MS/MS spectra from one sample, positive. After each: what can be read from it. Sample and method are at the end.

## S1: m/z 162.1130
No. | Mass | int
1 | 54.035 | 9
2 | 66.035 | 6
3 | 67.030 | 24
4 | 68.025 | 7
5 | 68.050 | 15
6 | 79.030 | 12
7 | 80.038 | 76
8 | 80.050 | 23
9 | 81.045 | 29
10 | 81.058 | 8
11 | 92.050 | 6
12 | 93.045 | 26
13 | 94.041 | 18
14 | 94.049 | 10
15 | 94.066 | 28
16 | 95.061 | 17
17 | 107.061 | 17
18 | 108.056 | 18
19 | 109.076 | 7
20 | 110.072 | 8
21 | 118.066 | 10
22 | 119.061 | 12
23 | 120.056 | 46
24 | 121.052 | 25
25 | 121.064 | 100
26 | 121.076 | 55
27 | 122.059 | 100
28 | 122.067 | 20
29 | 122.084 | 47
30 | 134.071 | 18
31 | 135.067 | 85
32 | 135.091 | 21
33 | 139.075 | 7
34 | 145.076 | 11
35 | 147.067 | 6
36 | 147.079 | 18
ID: Best ion formula, uncertain: C7H16NO3+. This spectrum alone may not be enough to confirm it. Some main peaks are unassigned, so the spectrum may be mixed. Observed at 11.4 min.

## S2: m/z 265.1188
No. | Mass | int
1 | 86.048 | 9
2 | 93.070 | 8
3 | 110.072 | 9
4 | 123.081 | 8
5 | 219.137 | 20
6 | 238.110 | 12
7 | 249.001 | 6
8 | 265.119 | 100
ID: Best ion formula, uncertain: C13H17N2O4+. This scan alone may not settle the call. Observed at 11.4 min.

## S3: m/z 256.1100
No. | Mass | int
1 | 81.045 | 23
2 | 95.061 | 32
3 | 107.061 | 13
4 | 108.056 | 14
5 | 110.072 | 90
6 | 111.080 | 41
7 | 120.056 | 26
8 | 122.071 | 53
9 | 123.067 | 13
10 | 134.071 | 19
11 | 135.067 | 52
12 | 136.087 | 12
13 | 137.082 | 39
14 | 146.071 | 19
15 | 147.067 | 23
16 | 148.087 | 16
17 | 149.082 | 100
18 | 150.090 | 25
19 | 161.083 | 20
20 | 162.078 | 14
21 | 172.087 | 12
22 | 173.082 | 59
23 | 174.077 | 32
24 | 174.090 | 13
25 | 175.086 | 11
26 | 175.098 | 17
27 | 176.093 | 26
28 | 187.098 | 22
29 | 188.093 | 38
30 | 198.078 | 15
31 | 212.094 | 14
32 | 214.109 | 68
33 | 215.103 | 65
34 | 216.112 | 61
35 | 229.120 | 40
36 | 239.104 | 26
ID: Likely magnesium adduct ion: MgC18H16+. (p = 0.51). Observed at 11.4 min.

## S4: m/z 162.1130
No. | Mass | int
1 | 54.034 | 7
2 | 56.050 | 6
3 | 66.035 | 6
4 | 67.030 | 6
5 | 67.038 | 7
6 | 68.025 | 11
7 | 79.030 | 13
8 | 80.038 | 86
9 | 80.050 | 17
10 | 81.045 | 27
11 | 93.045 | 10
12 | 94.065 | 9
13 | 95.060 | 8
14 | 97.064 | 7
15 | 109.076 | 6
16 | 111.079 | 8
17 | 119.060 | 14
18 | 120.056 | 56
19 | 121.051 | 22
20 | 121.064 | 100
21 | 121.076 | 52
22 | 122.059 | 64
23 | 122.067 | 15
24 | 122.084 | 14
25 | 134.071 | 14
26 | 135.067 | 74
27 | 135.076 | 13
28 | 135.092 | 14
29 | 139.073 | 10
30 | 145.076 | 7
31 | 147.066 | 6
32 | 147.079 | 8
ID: Best ion formula, uncertain: C7H16NO3+. This spectrum alone may not be enough to confirm it. Observed at 11.4 min.

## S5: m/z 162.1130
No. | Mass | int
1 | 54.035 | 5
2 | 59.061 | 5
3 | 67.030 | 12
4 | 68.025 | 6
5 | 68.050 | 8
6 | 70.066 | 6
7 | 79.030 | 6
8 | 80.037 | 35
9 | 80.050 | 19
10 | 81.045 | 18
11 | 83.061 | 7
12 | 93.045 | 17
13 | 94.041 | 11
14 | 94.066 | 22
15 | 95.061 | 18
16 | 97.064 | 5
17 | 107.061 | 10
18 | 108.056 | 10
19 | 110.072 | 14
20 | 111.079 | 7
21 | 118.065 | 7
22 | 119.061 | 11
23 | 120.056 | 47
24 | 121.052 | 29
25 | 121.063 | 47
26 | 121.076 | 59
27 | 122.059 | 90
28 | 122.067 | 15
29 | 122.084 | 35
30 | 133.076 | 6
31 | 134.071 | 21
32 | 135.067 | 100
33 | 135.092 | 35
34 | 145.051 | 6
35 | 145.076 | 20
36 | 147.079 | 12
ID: Best ion formula, uncertain: C7H16NO3+. This spectrum alone may not be enough to confirm it. Observed at 11.4 min.

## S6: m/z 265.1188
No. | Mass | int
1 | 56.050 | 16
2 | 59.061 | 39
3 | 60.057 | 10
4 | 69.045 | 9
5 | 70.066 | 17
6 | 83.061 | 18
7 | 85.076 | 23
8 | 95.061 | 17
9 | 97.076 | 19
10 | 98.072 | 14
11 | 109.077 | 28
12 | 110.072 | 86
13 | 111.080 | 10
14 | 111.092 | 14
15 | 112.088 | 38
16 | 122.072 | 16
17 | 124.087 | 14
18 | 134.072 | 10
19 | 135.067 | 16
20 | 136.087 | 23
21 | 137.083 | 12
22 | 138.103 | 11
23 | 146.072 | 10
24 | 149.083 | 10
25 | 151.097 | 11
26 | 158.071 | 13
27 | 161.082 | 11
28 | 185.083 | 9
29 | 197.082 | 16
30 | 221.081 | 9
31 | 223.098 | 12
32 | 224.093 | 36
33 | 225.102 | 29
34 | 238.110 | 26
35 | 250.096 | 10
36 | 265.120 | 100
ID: Best ion formula, uncertain: C13H17N2O4+. This scan alone may not settle the call. (p = 0.75). Observed at 11.4 min.
Peak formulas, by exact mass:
- 56.050 = C3H6N+
- 59.061 = C2H7N2+
- 69.045 = C3H5N2+
- 70.066 = C4H8N+
- 83.061 = C4H7N2+
- 85.076 = C4H9N2+
- 95.061 = C5H7N2+
- 97.076 = C5H9N2+
- 109.077 = C6H9N2+
- 111.080 = C7H11O+
- 111.092 = C6H11N2+
- 122.072 = C8H10O+•
- 134.072 = C9H10O+•
- 136.087 = C9H12O+•
- 137.083 = C8H11NO+•
- 146.072 = C10H10O+•
- 149.083 = C9H11NO+•
- 185.083 = C12H11NO+•
- 197.082 = C10H13O4+
- 221.081 = C12H13O4+
- 223.098 = C12H15O4+
- 224.093 = C11H14NO4+
- 250.096 = C12H14N2O4+•
- 265.120 = precursor

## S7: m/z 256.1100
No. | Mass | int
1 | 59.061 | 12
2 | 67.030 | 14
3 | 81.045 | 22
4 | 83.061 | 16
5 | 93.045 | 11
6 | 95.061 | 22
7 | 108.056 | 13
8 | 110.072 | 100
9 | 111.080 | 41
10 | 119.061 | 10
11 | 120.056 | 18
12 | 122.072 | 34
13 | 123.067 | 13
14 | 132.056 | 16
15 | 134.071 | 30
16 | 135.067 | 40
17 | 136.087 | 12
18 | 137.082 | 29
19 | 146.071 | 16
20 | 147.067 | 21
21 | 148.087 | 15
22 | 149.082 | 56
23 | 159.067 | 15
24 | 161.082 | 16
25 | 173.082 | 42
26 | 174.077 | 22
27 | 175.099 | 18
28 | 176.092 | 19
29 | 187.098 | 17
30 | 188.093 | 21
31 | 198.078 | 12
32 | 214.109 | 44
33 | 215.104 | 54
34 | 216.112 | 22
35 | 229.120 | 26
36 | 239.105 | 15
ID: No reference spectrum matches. Formula: undetermined. By mass alone: 95.061 C5H7N2+, 83.061 C4H7N2+, 81.045 C4H5N2+, 67.030 C3H3N2+, 59.061 C2H7N2+. Observed at 11.4 min.

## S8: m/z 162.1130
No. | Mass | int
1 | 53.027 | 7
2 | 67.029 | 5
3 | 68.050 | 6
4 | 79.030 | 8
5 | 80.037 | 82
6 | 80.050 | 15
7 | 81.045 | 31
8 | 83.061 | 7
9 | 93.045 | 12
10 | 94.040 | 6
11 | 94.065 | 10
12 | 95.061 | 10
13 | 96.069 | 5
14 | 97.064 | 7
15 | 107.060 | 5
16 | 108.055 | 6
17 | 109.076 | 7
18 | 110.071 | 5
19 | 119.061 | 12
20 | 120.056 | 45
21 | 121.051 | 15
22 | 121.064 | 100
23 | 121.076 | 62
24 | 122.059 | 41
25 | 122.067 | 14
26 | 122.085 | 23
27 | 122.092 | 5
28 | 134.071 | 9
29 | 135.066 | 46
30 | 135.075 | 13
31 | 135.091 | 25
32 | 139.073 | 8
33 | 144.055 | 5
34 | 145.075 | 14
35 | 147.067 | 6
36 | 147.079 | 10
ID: Best ion formula, uncertain: C7H16NO3+. This spectrum alone may not be enough to confirm it. Observed at 11.4 min.

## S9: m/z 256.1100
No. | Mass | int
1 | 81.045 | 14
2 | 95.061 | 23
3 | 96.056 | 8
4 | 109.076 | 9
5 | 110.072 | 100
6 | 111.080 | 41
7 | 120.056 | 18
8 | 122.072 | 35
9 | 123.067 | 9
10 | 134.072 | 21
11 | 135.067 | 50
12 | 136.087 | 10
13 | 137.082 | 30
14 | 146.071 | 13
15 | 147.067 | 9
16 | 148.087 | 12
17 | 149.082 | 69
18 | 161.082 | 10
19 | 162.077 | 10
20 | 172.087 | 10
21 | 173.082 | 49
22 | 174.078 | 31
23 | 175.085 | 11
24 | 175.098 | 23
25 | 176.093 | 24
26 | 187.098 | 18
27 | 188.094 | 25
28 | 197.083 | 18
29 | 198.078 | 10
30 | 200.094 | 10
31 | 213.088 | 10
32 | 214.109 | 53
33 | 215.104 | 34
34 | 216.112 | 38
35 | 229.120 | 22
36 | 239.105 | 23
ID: Likely magnesium adduct ion: MgC18H16+. (p = 0.51). Observed at 11.4 min.

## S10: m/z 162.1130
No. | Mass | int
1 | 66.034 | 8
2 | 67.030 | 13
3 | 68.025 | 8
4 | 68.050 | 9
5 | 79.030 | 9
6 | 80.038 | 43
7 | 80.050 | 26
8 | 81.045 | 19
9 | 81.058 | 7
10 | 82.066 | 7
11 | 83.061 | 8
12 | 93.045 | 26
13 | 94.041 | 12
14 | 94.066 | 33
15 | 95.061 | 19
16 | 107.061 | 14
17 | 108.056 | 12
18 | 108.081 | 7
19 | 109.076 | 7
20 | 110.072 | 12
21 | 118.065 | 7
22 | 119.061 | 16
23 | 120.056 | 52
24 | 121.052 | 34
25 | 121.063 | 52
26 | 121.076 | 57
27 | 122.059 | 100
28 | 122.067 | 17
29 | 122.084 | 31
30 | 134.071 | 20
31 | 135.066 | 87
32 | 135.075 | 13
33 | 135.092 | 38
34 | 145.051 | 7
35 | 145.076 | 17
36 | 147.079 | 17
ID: Best ion formula, uncertain: C7H16NO3+. This spectrum alone may not be enough to confirm it. Some main peaks are unassigned, so the spectrum may be mixed. Observed at 11.4 min.

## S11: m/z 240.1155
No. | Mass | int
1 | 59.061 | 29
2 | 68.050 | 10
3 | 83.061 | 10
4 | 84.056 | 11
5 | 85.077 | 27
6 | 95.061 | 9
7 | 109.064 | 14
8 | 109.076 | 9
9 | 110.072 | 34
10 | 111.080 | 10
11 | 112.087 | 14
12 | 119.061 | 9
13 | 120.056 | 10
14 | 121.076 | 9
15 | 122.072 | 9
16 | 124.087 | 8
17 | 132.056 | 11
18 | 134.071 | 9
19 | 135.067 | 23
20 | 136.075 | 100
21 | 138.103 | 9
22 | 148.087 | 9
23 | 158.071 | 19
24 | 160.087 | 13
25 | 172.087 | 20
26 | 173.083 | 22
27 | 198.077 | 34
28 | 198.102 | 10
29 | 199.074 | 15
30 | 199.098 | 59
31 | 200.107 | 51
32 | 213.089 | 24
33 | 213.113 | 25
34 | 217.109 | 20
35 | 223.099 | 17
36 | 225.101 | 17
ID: Likely calcium adduct ion: CaC10H20N2O2+. (p = 0.65). Observed at 11.4 min.

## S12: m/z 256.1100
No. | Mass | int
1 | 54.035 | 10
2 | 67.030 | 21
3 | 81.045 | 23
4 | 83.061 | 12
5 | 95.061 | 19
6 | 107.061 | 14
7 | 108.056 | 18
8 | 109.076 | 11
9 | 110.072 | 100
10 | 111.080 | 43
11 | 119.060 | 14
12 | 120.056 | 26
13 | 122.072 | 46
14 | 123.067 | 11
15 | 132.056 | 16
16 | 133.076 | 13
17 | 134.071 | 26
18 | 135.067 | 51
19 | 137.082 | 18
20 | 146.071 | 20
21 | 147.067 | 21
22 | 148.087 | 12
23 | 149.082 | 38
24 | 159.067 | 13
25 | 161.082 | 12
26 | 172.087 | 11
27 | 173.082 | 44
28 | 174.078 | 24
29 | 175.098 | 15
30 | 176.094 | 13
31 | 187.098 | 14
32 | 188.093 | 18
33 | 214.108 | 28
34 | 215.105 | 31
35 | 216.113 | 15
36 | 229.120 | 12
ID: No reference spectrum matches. Formula: undetermined. By mass alone: 119.060 C7H7N2+, 109.076 C6H9N2+, 95.061 C5H7N2+, 83.061 C4H7N2+, 81.045 C4H5N2+, 67.030 C3H3N2+, 54.035 C3H4N+. Observed at 11.4 min.

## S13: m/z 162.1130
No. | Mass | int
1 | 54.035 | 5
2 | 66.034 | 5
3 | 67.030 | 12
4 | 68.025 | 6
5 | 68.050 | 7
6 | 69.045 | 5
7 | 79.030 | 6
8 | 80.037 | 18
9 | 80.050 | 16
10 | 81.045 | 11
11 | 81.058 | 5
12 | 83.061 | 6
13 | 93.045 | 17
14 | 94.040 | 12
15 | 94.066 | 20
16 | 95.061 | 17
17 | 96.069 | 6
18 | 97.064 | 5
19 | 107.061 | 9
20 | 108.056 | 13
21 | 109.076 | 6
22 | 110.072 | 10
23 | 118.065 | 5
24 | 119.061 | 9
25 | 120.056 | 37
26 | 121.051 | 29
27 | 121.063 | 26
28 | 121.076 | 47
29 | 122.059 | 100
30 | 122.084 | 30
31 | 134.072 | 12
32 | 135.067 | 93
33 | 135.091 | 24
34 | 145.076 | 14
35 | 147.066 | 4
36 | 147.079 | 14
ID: Best ion formula, uncertain: C7H16NO3+. This spectrum alone may not be enough to confirm it. Some main peaks are unassigned, so the spectrum may be mixed. Observed at 11.4 min.

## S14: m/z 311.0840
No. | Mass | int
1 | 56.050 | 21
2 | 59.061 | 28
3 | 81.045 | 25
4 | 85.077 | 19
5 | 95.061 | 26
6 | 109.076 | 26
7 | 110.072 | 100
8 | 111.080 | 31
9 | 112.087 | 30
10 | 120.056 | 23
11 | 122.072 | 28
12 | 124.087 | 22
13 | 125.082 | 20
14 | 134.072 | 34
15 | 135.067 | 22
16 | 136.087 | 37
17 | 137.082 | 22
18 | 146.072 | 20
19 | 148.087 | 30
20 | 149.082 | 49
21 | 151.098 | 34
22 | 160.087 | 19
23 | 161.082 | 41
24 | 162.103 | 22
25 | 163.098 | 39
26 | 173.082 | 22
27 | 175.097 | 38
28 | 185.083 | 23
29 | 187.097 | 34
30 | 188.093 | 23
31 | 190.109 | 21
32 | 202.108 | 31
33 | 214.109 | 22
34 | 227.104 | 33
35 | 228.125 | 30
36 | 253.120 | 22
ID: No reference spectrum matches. Formula: undetermined. By mass alone: 109.076 C6H9N2+, 95.061 C5H7N2+, 85.077 C4H9N2+, 81.045 C4H5N2+, 59.061 C2H7N2+, 56.050 C3H6N+. Observed at 11.4 min.

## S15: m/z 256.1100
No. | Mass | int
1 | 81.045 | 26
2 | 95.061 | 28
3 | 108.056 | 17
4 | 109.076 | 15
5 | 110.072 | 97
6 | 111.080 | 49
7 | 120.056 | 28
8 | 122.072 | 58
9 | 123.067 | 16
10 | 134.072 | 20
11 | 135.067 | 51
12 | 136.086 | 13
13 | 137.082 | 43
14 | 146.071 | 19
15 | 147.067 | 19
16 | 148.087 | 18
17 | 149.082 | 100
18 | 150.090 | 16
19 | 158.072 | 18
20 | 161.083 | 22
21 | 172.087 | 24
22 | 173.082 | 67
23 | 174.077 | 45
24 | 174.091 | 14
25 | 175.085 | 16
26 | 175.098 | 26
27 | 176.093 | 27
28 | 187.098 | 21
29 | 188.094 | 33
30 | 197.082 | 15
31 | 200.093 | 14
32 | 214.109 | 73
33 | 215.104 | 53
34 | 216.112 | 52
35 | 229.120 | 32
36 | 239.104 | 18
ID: Likely magnesium adduct ion: MgC18H16+. (p = 0.51). Observed at 11.4 min.

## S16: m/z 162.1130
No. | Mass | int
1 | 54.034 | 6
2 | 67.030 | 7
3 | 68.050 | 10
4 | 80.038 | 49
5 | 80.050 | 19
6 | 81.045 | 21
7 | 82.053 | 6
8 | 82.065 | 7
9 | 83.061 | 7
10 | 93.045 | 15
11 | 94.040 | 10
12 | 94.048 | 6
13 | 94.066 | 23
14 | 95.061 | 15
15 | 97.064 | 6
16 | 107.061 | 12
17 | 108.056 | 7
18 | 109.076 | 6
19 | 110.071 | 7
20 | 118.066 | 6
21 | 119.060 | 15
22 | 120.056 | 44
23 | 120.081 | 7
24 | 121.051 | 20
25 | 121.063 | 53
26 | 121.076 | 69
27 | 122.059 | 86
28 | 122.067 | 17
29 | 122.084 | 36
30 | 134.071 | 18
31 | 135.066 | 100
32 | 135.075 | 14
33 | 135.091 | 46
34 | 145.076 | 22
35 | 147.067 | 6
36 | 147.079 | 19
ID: Best ion formula, uncertain: C7H16NO3+. This spectrum alone may not be enough to confirm it. Observed at 11.5 min.

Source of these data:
Source given for the study: chemicals
Instrument: Q Exactive Plus
Setting: Bench surface
Dose: 100 uM
Material: phenylacetyl L-glutamine
Time: 45 min
Study: Swabbing Project Massive Documents data
MassIVE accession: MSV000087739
